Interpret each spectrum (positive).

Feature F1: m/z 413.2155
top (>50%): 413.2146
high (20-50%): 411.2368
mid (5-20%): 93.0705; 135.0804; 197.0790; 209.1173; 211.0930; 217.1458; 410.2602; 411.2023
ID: Fragments with one fitting formula: 93.0705 C7H9+. No formula scored well. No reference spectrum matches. It comes off at 5.0 min.

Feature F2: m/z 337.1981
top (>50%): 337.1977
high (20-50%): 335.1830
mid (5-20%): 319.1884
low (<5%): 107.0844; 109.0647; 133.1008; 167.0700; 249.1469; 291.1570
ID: Likely formula C17H30O5 ([M+Na]+, ion C17H30NaO5+). It comes off at 5.0 min.

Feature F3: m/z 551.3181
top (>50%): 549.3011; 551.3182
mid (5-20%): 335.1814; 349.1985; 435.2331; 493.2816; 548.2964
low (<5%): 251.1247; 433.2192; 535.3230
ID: Ranked ion formulas (unconfirmed): C28H48NaO9+, score 0.46; C25H47N2O11+, score 0.45. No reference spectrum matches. It comes off at 5.1 min.

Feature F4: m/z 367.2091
top (>50%): 367.2083 [precursor]
high (20-50%): 365.2290
mid (5-20%): 307.1896; 365.1942
low (<5%): 109.1014 [C8H13+]; 125.0598 [C7H9O2+]; 137.0954 [C9H13O+]; 151.1116 [C10H15O+]; 163.1113 [C11H15O+]; 349.2006 [C18H30NaO5+ (H2O lost)]
ID: Likely formula C18H32O6 ([M+Na]+, ion C18H32NaO6+). A better scan would help confirm this. (p = 0.81). It comes off at 5.1 min.

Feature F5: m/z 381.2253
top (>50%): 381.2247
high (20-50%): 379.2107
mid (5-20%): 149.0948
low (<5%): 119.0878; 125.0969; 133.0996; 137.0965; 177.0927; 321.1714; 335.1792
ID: Ranked ion formulas (unconfirmed): C21H33O6+, score 0.56. Assuming C21H33O6+: assigned ions: 321.1714 C18H25O5+, 149.0948 C10H13O+, 137.0965 C9H13O+. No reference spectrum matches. It comes off at 5.1 min.

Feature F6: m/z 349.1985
top (>50%): 349.1985 [precursor]
low (<5%): 95.0851 [C7H11+]; 107.0844 [C8H11+]; 123.0822; 137.0957 [C9H13O+]; 149.0941 [C8H14NaO+]; 251.1258; 331.1864 [C18H28NaO4+ (H2O lost)]; 347.1826; 347.2230
ID: Tentative composition C18H30NaO5+. A better scan would help confirm this. (p = 0.79). It comes off at 5.1 min.

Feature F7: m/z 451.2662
top (>50%): 451.2654 [precursor]
high (20-50%): 209.0783 [C9H14NaO4+]; 335.1833 [C17H28NaO5+]; 449.2501
mid (5-20%): 251.1254 [C12H20NaO4+]; 265.1049 [C12H18NaO5+]; 309.1665 [C15H26NaO5+]; 336.1869; 393.2240; 433.2575 [C23H38NaO6+ (H2O lost)]
ID: Tentative composition C23H40NaO7+. (p = 0.59). It comes off at 5.2 min.

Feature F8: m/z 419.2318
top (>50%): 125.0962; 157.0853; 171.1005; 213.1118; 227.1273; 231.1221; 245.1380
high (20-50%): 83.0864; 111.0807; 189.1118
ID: Fragments with one fitting formula: 83.0864 C6H11+. No formula scored well. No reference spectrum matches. It comes off at 5.2 min.

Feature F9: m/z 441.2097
top (>50%): 441.2084 [precursor]
mid (5-20%): 125.0951; 197.0785 [C8H14NaO4+]; 211.0934 [C9H16NaO4+]; 245.1386 [C12H21O5+]; 253.1032 [C11H18NaO5+]; 267.1179; 438.2558; 439.2296; 439.2616
ID: The ion is C20H34NaO9+. (p = 0.98). It comes off at 5.2 min.

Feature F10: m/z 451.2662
top (>50%): 451.2664 [precursor]
high (20-50%): 335.1822 [C17H28NaO5+]; 449.2508
mid (5-20%): 209.0771 [C9H14NaO4+]; 251.1243 [C12H20NaO4+]; 309.1669; 336.1864; 377.1946 [C19H30NaO6+ (C4H10O lost)]; 393.2248; 433.2567 [C23H38NaO6+ (H2O lost)]
ID: Tentative composition C23H40NaO7+. (p = 0.59). It comes off at 5.2 min.

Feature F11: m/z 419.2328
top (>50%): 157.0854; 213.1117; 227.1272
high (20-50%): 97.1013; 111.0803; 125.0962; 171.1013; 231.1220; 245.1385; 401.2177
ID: Fragments with one fitting formula: 97.1013 C7H13+. No formula scored well. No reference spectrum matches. It comes off at 5.2 min.

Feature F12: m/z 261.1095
top (>50%): 123.0801 [C8H11O+]
high (20-50%): 151.0757 [C9H11O2+]; 261.1126 [precursor]
mid (5-20%): 79.0563; 91.0546 [C7H7+]; 105.0694 [C8H9+]; 107.0863 [C8H11+]; 109.1019 [C8H13+]; 121.0656 [C8H9O+]; 151.1092
ID: Tentative composition C13H18NaO4+. (p = 0.68). It comes off at 5.2 min.

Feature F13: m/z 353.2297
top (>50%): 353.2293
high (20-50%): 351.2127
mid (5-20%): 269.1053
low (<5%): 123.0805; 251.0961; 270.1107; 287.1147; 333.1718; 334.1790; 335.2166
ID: The ion is C18H34NaO5+. It comes off at 5.3 min.

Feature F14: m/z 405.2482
top (>50%): 125.0961; 171.1012 [C9H15O3+]
high (20-50%): 97.1016 [C7H13+]; 189.1110 [C9H17O4+]; 217.1434 [C11H21O4+]; 227.1271 [C12H19O4+]; 245.1376 [C12H21O5+]; 387.2375 [C20H35O7+ (H2O lost)]
mid (5-20%): 107.0861 [C8H11+]; 153.0903 [C9H13O2+]
ID: Tentative composition C20H37O8+. It comes off at 5.3 min.

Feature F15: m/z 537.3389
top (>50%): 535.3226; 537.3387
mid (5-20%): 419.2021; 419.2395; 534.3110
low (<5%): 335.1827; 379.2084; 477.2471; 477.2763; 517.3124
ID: No formula scored well. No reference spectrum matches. It comes off at 5.3 min.

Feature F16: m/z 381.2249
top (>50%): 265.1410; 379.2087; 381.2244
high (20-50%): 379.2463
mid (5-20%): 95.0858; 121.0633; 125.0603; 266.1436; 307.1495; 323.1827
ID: Fragments with one fitting formula: 125.0603 C7H9O2+, 95.0858 C7H11+. No formula scored well. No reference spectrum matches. It comes off at 5.3 min.

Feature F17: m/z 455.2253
top (>50%): 455.2245 [precursor]
mid (5-20%): 211.0938 [C9H16NaO4+]; 245.1383 [C12H21O5+]; 267.1195 [C12H20NaO5+]; 452.2707; 453.2114; 453.2442; 453.2801
low (<5%): 125.0952; 171.1017 [C9H15O3+]
ID: Tentative composition C21H36NaO9+. It comes off at 5.4 min.

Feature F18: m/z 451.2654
top (>50%): 245.1380 [C12H21O5+]; 267.1202 [C12H20NaO5+]; 449.2507; 451.2652 [precursor]
high (20-50%): 125.0962; 171.1013 [C9H15O3+]; 189.1120 [C9H17O4+]; 211.0932 [C9H16NaO4+]; 227.1277 [C12H19O4+]
mid (5-20%): 333.1669 [C17H26NaO5+]
ID: Tentative composition C23H40NaO7+. (p = 0.81). It comes off at 5.4 min.

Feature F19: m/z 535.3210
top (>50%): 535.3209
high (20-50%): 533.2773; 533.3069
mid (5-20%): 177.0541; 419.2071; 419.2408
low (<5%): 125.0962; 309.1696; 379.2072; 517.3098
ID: Mass differences fit H2O to 517.3098. No formula scored well. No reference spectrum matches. It comes off at 5.4 min.

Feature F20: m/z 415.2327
top (>50%): 97.1016 [C7H13+]; 125.0962
high (20-50%): 83.0864 [C6H11+]; 107.0860 [C8H11+]; 171.1016 [C9H15O3+]; 227.1277 [C12H19O4+]; 415.2268
mid (5-20%): 135.0785; 153.0894; 189.1134 [C9H17O4+]
ID: Tentative composition C21H35O8+. (p = 0.67). It comes off at 5.4 min.

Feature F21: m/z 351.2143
top (>50%): 351.2139 [precursor]
mid (5-20%): 349.1981
low (<5%): 93.0710 [C7H9+]; 95.0865 [C7H11+]; 109.1024; 117.0692 [C9H9+]; 119.0852 [C9H11+]; 123.0802 [C8H11O+]; 149.0964 [C10H13O+]; 333.2020
ID: Tentative composition C20H31O5+. A better scan would help confirm this. (p = 0.78). It comes off at 5.5 min.

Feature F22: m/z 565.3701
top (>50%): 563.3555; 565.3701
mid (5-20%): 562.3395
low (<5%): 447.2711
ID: Ranked ion formulas (unconfirmed): C27H53N2O10+, score 0.23; C30H54NaO8+, score 0.09. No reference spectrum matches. It comes off at 5.5 min.

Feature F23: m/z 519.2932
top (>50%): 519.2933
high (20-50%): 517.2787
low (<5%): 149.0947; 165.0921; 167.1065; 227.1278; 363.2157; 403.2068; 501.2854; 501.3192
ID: Fragments with one fitting formula: 165.0921 C10H13O2+. Ranked ion formulas (unconfirmed): C24H43N2O10+, score 0.24; C27H44NaO8+, score 0.22. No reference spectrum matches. It comes off at 5.5 min.

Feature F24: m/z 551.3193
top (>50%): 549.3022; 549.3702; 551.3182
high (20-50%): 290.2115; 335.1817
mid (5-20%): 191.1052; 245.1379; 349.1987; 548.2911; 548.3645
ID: Tentative composition C28H48NaO9+. It comes off at 5.5 min.

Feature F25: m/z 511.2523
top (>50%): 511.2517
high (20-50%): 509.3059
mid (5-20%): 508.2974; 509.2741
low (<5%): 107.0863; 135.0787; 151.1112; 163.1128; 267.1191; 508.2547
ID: Tentative composition C24H40NaO10+. A better scan would help confirm this. It comes off at 5.6 min.

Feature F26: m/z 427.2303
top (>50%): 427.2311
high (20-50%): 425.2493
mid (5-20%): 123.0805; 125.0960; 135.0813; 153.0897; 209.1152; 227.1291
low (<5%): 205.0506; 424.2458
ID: Fragments with one fitting formula: 135.0813 C9H11O+. No formula scored well. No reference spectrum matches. It comes off at 5.6 min.

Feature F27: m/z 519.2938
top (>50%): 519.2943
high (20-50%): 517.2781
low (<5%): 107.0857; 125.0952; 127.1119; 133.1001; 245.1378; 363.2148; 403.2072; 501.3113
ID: Fragments with one fitting formula: 107.0857 C8H11+. Ranked ion formulas (unconfirmed): C27H44NaO8+, score 0.14. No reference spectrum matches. It comes off at 5.6 min.

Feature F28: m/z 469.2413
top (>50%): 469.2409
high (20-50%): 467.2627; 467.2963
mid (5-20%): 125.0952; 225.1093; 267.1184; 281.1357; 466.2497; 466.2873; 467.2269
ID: The ion is C22H38NaO9+. It comes off at 5.6 min.

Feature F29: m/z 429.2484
top (>50%): 97.1004 [C7H13+]; 107.0853 [C8H11+]; 121.1022 [C9H13+]; 123.0803 [C8H11O+]; 125.0959; 133.1010 [C10H13+]; 139.1113 [C9H15O+]; 151.1118 [C10H15O+]; 427.2285; 427.2623
ID: Tentative composition C22H37O8+. A better scan would help confirm this. (p = 0.77). It comes off at 5.6 min.

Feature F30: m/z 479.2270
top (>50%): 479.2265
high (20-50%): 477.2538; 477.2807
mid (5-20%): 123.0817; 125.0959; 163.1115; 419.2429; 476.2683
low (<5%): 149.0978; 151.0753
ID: No formula scored well. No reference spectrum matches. It comes off at 5.6 min.

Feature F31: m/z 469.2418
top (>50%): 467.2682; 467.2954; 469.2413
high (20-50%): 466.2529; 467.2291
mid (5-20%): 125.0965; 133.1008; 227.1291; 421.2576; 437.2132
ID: The ion is C22H38NaO9+. A better scan would help confirm this. It comes off at 5.7 min.

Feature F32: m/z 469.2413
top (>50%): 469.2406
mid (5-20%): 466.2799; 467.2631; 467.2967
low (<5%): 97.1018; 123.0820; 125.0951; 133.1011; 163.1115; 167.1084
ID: Tentative composition C22H38NaO9+. It comes off at 5.7 min.

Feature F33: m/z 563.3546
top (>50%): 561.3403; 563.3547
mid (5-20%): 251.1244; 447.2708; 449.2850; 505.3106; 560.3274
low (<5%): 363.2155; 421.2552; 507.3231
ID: Ranked ion formulas (unconfirmed): C30H52NaO8+, score 0.23. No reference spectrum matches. It comes off at 5.7 min.

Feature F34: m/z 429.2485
top (>50%): 95.0863 [C7H11+]; 97.1011 [C7H13+]; 107.0851 [C8H11+]; 121.1023 [C9H13+]; 125.0954; 133.1004 [C10H13+]; 139.1115 [C9H15O+]; 171.1006 [C9H15O3+]; 426.2534; 427.2491
ID: Tentative composition C22H37O8+. (p = 0.61). It comes off at 5.7 min.

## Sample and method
Sample origin: Homo sapiens
Acquired on: maXis
Preparation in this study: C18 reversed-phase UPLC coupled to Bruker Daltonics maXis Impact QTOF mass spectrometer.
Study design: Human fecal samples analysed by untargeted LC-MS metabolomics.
Material: feces
Method: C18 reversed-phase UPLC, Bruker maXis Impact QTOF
Study: ONR - Human- QTOF
